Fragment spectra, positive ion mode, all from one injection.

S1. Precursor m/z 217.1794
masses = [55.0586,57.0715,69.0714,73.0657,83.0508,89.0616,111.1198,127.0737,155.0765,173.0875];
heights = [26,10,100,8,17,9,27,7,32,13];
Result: The ion is C12H25O3+. This scan alone may not settle the call. tR 26.4 min.

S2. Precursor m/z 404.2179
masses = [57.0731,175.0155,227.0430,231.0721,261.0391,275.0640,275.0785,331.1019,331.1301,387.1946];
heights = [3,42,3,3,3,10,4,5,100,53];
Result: Likely metal adduct ion. Estimated probability 0.57. tR 26.9 min.

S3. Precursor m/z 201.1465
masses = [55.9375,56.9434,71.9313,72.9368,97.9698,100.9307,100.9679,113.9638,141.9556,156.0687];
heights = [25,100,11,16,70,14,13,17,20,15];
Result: Likely inorganic or metal-containing ion. Estimated probability 0.80. tR 27.0 min.

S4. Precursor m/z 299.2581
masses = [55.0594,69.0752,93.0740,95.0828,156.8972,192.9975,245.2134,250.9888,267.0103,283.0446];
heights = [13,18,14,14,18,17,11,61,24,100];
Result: Tentative composition C18H35O3+. Much of the strong signal is not assigned to this ion. tR 26.0 min.

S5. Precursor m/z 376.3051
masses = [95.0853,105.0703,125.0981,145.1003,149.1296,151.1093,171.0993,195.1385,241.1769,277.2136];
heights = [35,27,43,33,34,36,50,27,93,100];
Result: Tentative composition C20H42NO5+. Much of the strong signal is not assigned to this ion. tR 26.2 min.

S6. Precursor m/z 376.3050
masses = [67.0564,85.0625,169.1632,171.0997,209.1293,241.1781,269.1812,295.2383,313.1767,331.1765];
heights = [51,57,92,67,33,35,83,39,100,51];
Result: Tentative composition C20H42NO5+. This scan alone may not settle the call. Much of the strong signal is not assigned to this ion. tR 26.3 min.

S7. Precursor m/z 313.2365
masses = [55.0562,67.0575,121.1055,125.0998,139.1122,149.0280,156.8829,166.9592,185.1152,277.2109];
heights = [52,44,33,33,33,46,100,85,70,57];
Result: The ion is C18H33O4+. Much of the strong signal is not assigned to this ion. tR 27.2 min.

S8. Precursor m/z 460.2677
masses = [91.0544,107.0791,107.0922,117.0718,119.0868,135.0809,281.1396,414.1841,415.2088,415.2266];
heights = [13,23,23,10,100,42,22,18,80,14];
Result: By mass alone: 119.0868 C9H11+, 91.0544 C7H7+. No formula scored well. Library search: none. tR 26.9 min.

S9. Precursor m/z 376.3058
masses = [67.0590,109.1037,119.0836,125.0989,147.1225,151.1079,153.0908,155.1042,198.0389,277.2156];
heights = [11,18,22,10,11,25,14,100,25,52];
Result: Tentative composition C20H42NO5+. Much of the strong signal is not assigned to this ion. tR 26.5 min.

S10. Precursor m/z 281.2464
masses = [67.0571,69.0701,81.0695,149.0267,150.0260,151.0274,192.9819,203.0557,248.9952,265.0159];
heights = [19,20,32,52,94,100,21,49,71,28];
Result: By mass alone: 81.0695 C6H9+, 69.0701 C5H9+. No formula scored well. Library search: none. tR 26.0 min.

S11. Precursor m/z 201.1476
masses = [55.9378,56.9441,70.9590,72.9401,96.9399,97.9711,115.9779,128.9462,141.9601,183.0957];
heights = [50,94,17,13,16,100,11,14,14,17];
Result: Likely inorganic or metal-containing ion. This scan alone may not settle the call. Estimated probability 0.78. tR 26.6 min.

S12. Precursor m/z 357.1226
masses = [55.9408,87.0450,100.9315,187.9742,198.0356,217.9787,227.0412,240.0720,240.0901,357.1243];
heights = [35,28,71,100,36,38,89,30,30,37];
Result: By mass alone: 87.0450 C4H7O2+. No formula scored well. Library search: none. tR 25.7 min.

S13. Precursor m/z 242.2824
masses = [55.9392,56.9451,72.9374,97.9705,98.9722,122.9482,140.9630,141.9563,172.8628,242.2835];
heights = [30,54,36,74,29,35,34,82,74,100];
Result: The ion is C16H36N+. This scan alone may not settle the call. Much of the strong signal is not assigned to this ion. tR 26.1 min.

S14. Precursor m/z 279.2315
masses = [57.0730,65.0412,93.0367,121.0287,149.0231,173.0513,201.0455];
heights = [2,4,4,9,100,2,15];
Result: Tentative composition C18H31O2+. The call may need more than this one scan. Much of the strong signal is not assigned to this ion. tR 26.3 min.

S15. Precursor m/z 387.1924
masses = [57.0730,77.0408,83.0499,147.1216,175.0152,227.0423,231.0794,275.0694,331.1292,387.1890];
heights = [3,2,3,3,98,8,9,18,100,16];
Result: Tentative composition C21H27N2O5+. Estimated probability 0.75. tR 26.9 min.
Peak assignments: 331.1292 = C17H19N2O5+ (C4H8 lost); 387.1890 = C21H27N2O5+ (precursor)

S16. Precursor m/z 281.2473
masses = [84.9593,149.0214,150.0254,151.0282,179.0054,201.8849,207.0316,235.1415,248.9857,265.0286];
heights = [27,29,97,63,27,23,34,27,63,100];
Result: Tentative composition C18H33O2+. Much of the strong signal is not assigned to this ion. tR 25.9 min.

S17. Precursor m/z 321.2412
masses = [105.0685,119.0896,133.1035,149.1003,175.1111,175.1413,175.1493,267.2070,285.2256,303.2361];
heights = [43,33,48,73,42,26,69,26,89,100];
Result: The ion is C20H33O3+. Much of the strong signal is not assigned to this ion. tR 26.0 min.

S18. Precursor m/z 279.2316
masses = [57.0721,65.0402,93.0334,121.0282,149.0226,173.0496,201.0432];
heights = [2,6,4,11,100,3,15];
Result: Tentative composition C18H31O2+. The call may need more than this one scan. Much of the strong signal is not assigned to this ion. tR 27.0 min.

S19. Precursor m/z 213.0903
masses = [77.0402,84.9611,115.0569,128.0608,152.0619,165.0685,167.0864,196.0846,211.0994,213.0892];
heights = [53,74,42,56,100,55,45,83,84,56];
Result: Mass differences fit CH2O2 to 167.0864. No formula scored well. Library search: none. tR 25.8 min.

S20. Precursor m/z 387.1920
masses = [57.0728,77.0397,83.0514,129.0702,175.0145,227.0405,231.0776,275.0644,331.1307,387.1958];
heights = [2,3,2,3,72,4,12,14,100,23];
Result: Tentative composition C21H27N2O5+. Estimated probability 0.75. tR 26.9 min.
Peak assignments: 231.0776 = C12H11N2O3+; 331.1307 = C17H19N2O5+ (C4H8 lost); 387.1958 = C21H27N2O5+ (precursor)

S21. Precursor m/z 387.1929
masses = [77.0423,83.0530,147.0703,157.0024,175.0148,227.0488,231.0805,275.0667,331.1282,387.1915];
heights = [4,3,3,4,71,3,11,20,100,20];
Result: Tentative composition C21H27N2O5+. Estimated probability 0.75. tR 26.9 min.
Peak assignments: 275.0667 = C13H11N2O5+; 331.1282 = C17H19N2O5+ (C4H8 lost); 387.1915 = C21H27N2O5+ (precursor)

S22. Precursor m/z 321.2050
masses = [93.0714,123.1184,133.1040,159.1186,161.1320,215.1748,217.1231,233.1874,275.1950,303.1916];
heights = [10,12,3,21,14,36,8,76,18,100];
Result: Tentative composition C19H29O4+. Much of the strong signal is not assigned to this ion. tR 26.2 min.

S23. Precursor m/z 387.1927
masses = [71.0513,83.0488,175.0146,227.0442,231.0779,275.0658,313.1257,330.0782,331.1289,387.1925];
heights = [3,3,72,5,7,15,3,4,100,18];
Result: Tentative composition C21H27N2O5+. Estimated probability 0.75. tR 26.8 min.
Peak assignments: 227.0442 = C12H7N2O3+; 231.0779 = C12H11N2O3+; 275.0658 = C13H11N2O5+; 331.1289 = C17H19N2O5+ (C4H8 lost); 387.1925 = C21H27N2O5+ (precursor)

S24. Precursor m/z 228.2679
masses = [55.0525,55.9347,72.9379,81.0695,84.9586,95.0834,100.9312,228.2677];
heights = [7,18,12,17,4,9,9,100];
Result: Tentative composition C15H34N+. tR 26.7 min.

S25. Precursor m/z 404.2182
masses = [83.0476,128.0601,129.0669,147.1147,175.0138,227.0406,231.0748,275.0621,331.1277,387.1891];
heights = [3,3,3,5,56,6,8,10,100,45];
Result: Likely metal adduct ion. Estimated probability 0.57. tR 26.9 min.

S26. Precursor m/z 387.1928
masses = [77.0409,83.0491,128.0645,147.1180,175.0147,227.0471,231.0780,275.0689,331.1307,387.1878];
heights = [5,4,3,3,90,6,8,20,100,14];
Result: Tentative composition C21H27N2O5+. Estimated probability 0.75. tR 26.8 min.
Peak assignments: 231.0780 = C12H11N2O3+; 331.1307 = C17H19N2O5+ (C4H8 lost); 387.1878 = C21H27N2O5+ (precursor)

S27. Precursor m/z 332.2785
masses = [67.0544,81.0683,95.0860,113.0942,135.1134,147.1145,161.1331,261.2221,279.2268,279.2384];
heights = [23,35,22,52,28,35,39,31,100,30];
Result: Tentative composition C18H38NO4+. Much of the strong signal is not assigned to this ion. tR 27.1 min.

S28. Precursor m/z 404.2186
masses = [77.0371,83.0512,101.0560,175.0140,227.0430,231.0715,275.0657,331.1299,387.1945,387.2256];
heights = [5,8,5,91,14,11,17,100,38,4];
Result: Likely metal adduct ion. Estimated probability 0.57. tR 26.9 min.

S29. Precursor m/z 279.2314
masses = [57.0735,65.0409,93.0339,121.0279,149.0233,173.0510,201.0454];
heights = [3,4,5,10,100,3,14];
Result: Tentative composition C18H31O2+. The call may need more than this one scan. Much of the strong signal is not assigned to this ion. tR 26.1 min.

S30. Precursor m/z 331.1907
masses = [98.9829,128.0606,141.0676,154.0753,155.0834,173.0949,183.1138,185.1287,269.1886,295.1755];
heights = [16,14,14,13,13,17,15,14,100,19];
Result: Tentative composition C20H27O4+. This ion alone may not settle the call. tR 26.3 min.

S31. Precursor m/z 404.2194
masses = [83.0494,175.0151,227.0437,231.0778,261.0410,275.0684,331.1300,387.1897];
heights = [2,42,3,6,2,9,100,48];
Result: Likely metal adduct ion. Estimated probability 0.57. tR 26.8 min.

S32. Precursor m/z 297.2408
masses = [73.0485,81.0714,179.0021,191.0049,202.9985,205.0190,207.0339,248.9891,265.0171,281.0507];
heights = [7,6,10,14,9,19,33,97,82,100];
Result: Likely siloxane background ion. Estimated probability 0.95. tR 27.0 min.

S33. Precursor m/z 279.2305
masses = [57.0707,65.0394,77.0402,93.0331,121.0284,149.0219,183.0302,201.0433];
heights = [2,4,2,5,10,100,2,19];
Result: Tentative composition C18H31O2+. May be an in-source fragment. Much of the strong signal is not assigned to this ion. tR 26.2 min.

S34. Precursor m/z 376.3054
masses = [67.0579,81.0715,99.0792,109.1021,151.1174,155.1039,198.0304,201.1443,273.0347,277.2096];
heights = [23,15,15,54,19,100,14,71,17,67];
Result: Tentative composition C20H42NO5+. Much of the strong signal is not assigned to this ion. tR 26.5 min.

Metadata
Source given for the study: vinegar
MS platform: Agilent 5977B,  TripleTOF5600
Material: commercial vinegar
Dataset: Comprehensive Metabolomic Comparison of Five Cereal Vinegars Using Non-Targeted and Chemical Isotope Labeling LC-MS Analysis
